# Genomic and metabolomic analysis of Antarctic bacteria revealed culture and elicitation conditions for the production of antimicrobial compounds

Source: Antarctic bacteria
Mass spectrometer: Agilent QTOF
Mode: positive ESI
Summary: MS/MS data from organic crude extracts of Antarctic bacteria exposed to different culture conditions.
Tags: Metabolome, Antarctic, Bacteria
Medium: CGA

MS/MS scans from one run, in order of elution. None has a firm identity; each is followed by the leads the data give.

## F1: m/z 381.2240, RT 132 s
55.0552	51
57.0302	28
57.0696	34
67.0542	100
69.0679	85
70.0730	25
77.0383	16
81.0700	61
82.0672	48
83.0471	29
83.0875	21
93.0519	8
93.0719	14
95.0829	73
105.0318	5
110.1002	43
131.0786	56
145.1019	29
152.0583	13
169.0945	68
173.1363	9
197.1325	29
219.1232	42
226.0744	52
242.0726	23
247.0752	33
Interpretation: Fragments with one fitting formula: 81.0700 C6H9+, 67.0542 C5H7+, 57.0696 C4H9+, 55.0552 C4H7+.

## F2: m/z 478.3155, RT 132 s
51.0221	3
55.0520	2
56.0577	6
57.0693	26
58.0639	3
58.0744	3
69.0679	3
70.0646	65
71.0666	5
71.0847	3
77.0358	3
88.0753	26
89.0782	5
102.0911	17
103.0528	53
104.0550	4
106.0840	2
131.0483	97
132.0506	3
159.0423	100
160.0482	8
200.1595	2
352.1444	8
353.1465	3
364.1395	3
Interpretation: Fragments with one fitting formula: 88.0753 C4H10NO+, 70.0646 C4H8N+, 57.0693 C4H9+.

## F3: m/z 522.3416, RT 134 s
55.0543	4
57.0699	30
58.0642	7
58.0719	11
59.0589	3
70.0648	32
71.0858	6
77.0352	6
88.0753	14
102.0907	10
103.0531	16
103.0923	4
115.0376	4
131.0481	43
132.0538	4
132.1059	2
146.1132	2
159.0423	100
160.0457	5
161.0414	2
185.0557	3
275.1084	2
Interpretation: Fragments with one fitting formula: 88.0753 C4H10NO+, 71.0858 C5H11+, 70.0648 C4H8N+, 58.0642 C3H8N+, 57.0699 C4H9+.

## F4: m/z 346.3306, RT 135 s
53.0375	18	C4H5+
55.0418	13
55.0540	27	C4H7+
56.0495	29	C3H6N+
57.0540	12
57.0690	70	C4H9+
58.0629	29
60.0459	24
68.0516	13
70.0646	100	C4H8N+
74.0633	15
77.0418	11
81.0706	15	C6H9+
85.0786	9
91.0522	25
103.0533	10
104.0596	10
105.0727	21
132.0814	18
134.0932	15
144.0756	13
145.0851	8	C7H13O3+
158.0944	13
172.1061	9
184.1093	18
200.0614	10
246.9223	8
270.1245	10
Interpretation: Tentatively 2-[2-(2-hydroxyethoxy)ethyl-tetradecylamino]ethanol, CCCCCCCCCCCCCCN(CCO)CCOCCO or a related isomer (C20H43NO3, [M+H]+). This scan alone may not settle the call. Confidence 0.50.

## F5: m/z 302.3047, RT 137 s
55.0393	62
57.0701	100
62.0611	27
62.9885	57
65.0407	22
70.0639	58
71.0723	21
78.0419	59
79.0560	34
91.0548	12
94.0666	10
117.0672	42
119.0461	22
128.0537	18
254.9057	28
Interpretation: Best ion formula, uncertain: C18H40NO2+. Some main peaks are unassigned, so the spectrum may be mixed.

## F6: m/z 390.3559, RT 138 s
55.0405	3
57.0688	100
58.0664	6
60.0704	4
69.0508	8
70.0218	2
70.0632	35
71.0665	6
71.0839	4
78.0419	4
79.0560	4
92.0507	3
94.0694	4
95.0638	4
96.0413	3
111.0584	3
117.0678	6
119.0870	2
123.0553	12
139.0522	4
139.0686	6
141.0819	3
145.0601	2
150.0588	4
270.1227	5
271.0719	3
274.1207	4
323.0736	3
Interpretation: Fragments with one fitting formula: 58.0664 C3H8N+, 57.0688 C4H9+.

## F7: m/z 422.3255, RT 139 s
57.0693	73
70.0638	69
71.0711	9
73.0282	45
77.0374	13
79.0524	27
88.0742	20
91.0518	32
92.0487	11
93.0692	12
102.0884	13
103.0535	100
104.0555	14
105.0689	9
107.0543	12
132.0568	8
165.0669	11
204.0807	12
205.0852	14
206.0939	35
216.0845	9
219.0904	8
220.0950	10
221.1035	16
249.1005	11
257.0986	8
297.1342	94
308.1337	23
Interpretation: Fragments with one fitting formula: 88.0742 C4H10NO+, 73.0282 C3H5O2+, 70.0638 C4H8N+, 57.0693 C4H9+.

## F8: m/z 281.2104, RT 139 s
51.0214	29	C4H3+
53.0374	43	C4H5+
55.0194	29
55.0543	88	C4H7+
57.0684	14	C4H9+
65.0363	48
66.0455	10
67.0540	91	C5H7+
71.0518	5
77.0363	100
78.0406	27
79.0041	16
79.0534	49	C6H7+
80.0553	7
88.9261	8
91.0517	65
92.0523	34
140.9886	15
141.0709	34	C11H9+ (C6H20O3 lost)
228.0993	5
Interpretation: Best ion formula, uncertain: C17H29O3+. This scan alone may not settle the call. Confidence 0.88.

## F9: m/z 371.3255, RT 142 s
51.0208	11
55.0544	12	C4H7+
56.0585	3
57.0693	100	C4H9+
58.0672	14
59.0665	5
65.0388	4
67.0552	6	C5H7+
68.0560	4
71.0438	7
71.0863	10	C5H11+
81.0677	14
84.0423	3
99.0286	2
105.0678	6
115.0503	7	C4H7N2O2+
156.0951	3
168.0881	3
188.0547	3
202.0669	3
241.0570	3
Interpretation: Composition C21H43N2O3+; not identified further. This scan alone may not settle the call. Confidence 0.95.

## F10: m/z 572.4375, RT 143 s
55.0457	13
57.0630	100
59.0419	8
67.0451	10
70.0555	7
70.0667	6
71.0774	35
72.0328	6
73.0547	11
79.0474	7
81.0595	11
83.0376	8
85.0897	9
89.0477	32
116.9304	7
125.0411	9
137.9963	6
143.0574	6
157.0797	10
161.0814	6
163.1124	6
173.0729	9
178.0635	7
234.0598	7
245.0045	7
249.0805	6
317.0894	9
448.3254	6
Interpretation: Composition C28H62NO10+; not identified further. This scan alone may not settle the call. Some main peaks are unassigned, so the spectrum may be mixed.

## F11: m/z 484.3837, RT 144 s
53.0370	4
55.0527	19	C4H7+
56.0578	5
57.0685	100	C4H9+
69.0695	11	C5H9+
71.0839	38	C5H11+
73.0269	3
79.0499	5
83.0847	8	C6H11+
85.0976	4
87.0400	13
89.0585	48	C4H9O2+
94.0720	5
116.0687	3
144.0454	2
160.0202	11
196.0856	4
208.0689	10
269.8857	2
272.3157	3
282.0717	2
326.1786	4
337.1311	3
Interpretation: Likely formula C24H50O8 ([M+NH4]+, ion C24H54NO8+). Likely class: Organooxygen compounds. Confidence 0.88.
Candidates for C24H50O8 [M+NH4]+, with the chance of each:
- 0.50 CCCCCCCCCCOCCOCCOCCOCCOCCOCCOCCO
- 0.05 CC(C)CCCCCCCOCCOCCOCCOCCOCCOCCOCCO
- 0.04 CCCCCCCCOCCOCCOCCOCCOCCOCCOCCOCC
- 0.41 something else

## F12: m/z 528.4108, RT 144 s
55.0513	12
56.0500	2
57.0692	100	C4H9+
58.0716	11
67.0533	8	C5H7+
71.0853	18	C5H11+
73.0631	6	C4H9O+
74.0930	16
74.1094	3
81.0670	7
83.0820	18
87.0444	18	C4H7O2+
88.0710	8
89.0607	39	C4H9O2+
92.0581	11
94.0258	8
102.0940	4
131.0885	5
138.8398	6
171.0417	4
178.0536	8
232.0959	2
328.1710	4
330.2033	8
337.1195	3
425.1669	4
453.2134	4
Interpretation: Tentatively CCCCCCCCCCOCCOCCOCCOCCOCCOCCOCCOCCO or a related isomer (C26H54O9, [M+NH4]+). This scan alone may not settle the call. Confidence 0.62.
Candidates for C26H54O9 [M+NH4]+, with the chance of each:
- 0.62 CCCCCCCCCCOCCOCCOCCOCCOCCOCCOCCOCCO
- 0.38 something else

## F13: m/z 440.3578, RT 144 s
55.0532	12	C4H7+
57.0696	100	C4H9+
68.0588	3
69.0697	8	C5H9+
71.0606	6
71.0834	7
72.0845	3
77.0415	5
83.0842	3
87.0417	3
88.0394	3
89.0590	14	C4H9O2+
92.0472	3
95.0808	6
171.9250	6
202.0780	3
231.0620	4
232.0656	3
233.1031	2
236.0848	4
246.0916	5
249.1447	6
261.0954	3
295.0866	3
303.1225	5
Interpretation: Likely formula C22H46O7 ([M+NH4]+, ion C22H50NO7+). Likely class: Organooxygen compounds. Confidence 0.80.
Candidates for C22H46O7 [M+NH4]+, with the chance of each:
- 0.50 CCCCCCCCCCOCCOCCOCCOCCOCCOCCO
- 0.50 something else

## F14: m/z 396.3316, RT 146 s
55.0531	37	C4H7+
57.0699	100	C4H9+
58.0693	7
88.0211	6
89.0568	15
91.0500	9
105.0689	5	C8H9+
220.0746	6
Interpretation: Best ion formula, uncertain: C20H46NO6+. Confidence 0.68.
Candidates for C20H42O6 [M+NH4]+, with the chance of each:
- 0.16 2-[2-[2-[2-(2-decoxyethoxy)ethoxy]ethoxy]ethoxy]ethanol, CCCCCCCCCCOCCOCCOCCOCCOCCO
- 0.06 CCCCC(CC)CCCOCCOCCOCCOCCOCCO
- 0.04 CCCCCCC(C)CCOCCOCCOCCOCCOCCO
- 0.74 something else

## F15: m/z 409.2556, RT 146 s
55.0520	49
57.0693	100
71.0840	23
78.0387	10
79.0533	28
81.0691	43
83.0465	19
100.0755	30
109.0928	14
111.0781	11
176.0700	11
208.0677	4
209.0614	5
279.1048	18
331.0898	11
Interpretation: Fragments with one fitting formula: 71.0840 C5H11+, 57.0693 C4H9+.

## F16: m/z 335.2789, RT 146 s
57.0698	100	C4H9+
58.0705	10
67.0527	9	C5H7+
70.0620	26
77.0397	16	C6H5+
89.0599	12
129.0688	5
201.8068	13
Interpretation: Likely formula C18H38O5 ([M+H]+, ion C18H39O5+). Confidence 0.75.

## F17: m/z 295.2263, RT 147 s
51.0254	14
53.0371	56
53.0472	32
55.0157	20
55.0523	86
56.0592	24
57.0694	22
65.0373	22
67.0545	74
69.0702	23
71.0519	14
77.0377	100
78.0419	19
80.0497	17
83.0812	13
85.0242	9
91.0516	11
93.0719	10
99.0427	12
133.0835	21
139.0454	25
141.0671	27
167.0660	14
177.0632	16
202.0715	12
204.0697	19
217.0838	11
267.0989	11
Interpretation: Composition C18H31O3+; not identified further. Some main peaks are unassigned, so the spectrum may be mixed.

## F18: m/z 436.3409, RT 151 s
53.0395	3
57.0696	26	C4H9+
58.0642	10	C3H8N+
58.0711	5
70.0642	44	C4H8N+
71.0679	4
84.0786	3
88.0751	6	C4H10NO+
91.0538	100	C7H7+
92.0563	5
100.0740	3
102.0903	10	C5H12NO+
Interpretation: Likely formula C26H45NO4 ([M+H]+, ion C26H46NO4+). Confidence 0.76.

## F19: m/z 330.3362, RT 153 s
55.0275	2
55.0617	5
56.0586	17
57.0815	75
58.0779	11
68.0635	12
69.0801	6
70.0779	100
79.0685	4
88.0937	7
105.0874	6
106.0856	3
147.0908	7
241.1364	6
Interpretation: Best ion formula, uncertain: C20H44NO2+. Confidence 0.63.
